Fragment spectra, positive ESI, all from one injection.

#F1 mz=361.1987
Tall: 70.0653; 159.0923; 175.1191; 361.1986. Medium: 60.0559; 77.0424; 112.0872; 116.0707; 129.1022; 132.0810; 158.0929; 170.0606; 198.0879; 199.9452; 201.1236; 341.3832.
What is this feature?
Fragments: 198.0879 C8H12N3O3+, 175.1191 C6H15N4O2+, 159.0923 C10H11N2+, 132.0810 C9H10N+, 116.0707 C5H10NO2+, 70.0653 C4H8N+. Tentatively tryptophylarginine, NC(N)=NCCCC(NC(=O)C(N)Cc1c[nH]c2ccccc12)C(=O)O or a related isomer (C17H24N6O3, [M+H]+). Class: Carboxylic acids and derivatives. Retention 69 s.
Structure candidates for C17H24N6O3 [M+H]+, most likely first: tryptophylarginine, NC(N)=NCCCC(NC(=O)C(N)Cc1c[nH]c2ccccc12)C(=O)O: 0.51 | N=C(N)NCCCC(N)C(=O)NC(Cc1c[nH]c2ccccc12)C(=O)O: 0.10 | not listed: 0.39

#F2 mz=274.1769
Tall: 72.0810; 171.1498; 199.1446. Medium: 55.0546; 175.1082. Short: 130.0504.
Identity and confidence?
Tentatively Val-Val-Gly, CC(C)C(N)C(=O)NC(C(=O)NCC(=O)O)C(C)C or a related isomer (C12H23N3O4, [M+H]+). Retention 70 s.
Structure candidates for C12H23N3O4 [M+H]+, most likely first: Val-Val-Gly, CC(C)C(N)C(=O)NC(C(=O)NCC(=O)O)C(C)C: 0.59 | not listed: 0.41

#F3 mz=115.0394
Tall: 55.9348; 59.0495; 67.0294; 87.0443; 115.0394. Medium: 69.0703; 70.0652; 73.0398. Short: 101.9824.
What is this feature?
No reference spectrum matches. No confident formula. Losses from the precursor: CO to 87.0443. By mass alone: 87.0443 C4H7O2+, 67.0294 C3H3N2+, 59.0495 C3H7O+. Retention 75 s.

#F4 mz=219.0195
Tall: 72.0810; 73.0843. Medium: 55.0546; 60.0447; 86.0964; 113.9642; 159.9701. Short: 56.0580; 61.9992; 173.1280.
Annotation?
Reads as inorganic or metal-containing ion. A better scan would help confirm this. Retention 90 s.

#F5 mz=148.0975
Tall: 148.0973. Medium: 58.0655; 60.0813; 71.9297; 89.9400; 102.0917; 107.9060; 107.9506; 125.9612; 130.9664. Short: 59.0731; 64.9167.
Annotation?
Composition C6H14NO3+; not identified further. A better scan would help confirm this. Retention 131 s.

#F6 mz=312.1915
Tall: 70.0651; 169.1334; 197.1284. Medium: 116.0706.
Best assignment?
Peaks explained: 197.1284 C10H17N2O2+, 169.1334 C9H17N2O+, 70.0651 C4H8N+. Tentatively Pro-Val-Pro, CC(C)C(NC(=O)C1CCCN1)C(=O)N1CCCC1C(=O)O or a related isomer (C15H25N3O4, [M+H]+). Class: Carboxylic acids and derivatives. Retention 185 s.
Structure candidates for C15H25N3O4 [M+H]+, most likely first: Pro-Val-Pro, CC(C)C(NC(=O)C1CCCN1)C(=O)N1CCCC1C(=O)O: 0.64 | Val-pro-pro, CC(C)C(N)C(=O)N1CCCC1C(=O)N1CCCC1C(=O)O: 0.06 | not listed: 0.30

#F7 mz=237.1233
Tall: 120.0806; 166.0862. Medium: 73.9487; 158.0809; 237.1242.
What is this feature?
Tentatively Ala-phe, CC(N)C(=O)NC(Cc1ccccc1)C(=O)O or a related isomer (C12H16N2O3, [M+H]+). Class: Carboxylic acids and derivatives. Retention 186 s.
Structure candidates for C12H16N2O3 [M+H]+, most likely first: Ala-phe, CC(N)C(=O)NC(Cc1ccccc1)C(=O)O: 0.52 | beta-Ala-Phe, NCCC(=O)NC(Cc1ccccc1)C(=O)O: 0.06 | 2-(ethylcarbamoylamino)-3-phenylpropanoic acid, CCNC(=O)NC(Cc1ccccc1)C(=O)O: 0.04 | not listed: 0.38

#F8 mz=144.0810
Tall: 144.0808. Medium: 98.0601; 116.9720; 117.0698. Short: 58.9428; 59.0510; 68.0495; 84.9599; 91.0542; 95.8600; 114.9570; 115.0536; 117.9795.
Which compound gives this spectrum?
Composition C10H10N+; not identified further. Retention 189 s.

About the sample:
Species: Homo sapiens
Mass spectrometer: Q Exactive
Clinical group: cystic fibrosis
Project: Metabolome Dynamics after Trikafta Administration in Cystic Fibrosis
